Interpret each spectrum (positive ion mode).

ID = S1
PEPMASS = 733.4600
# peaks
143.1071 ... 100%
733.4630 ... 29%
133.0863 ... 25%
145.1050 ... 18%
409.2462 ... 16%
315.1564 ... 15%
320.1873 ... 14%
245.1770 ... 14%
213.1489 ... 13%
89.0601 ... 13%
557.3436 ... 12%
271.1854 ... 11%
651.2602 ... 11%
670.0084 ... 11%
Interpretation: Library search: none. No confident formula. Small ions: 143.1071 C8H15O2+, 89.0601 C4H9O2+. Retention time: 275 s.

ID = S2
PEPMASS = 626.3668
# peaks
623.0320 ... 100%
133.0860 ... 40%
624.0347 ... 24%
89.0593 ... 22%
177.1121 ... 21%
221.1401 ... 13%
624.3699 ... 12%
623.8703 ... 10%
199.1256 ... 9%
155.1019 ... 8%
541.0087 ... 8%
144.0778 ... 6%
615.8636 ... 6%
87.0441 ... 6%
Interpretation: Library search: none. No confident formula. Small ions: 89.0593 C4H9O2+, 87.0441 C4H7O2+. Retention time: 227 s.

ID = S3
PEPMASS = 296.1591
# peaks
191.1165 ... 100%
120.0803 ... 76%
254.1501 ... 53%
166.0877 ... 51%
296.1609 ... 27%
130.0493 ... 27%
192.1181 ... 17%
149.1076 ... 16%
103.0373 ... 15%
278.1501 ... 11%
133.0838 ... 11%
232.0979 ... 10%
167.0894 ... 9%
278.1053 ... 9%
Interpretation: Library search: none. Tentative formulas, best first: C14H22N3O4+, score 0.58. Top candidate: [M+H]+ of C14H21N3O4. Small ions: 130.0493 C5H8NO3+, 120.0803 C8H10N+. Retention time: 143 s.

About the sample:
Organism or sample type: Homo sapiens
Mass spectrometer: maXis impact HD
Material: stool (fecal swab)
Extract: 90% ethanol-water
Method: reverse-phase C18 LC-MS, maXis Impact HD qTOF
Title: American Gut Phase 1 - Metabolomics
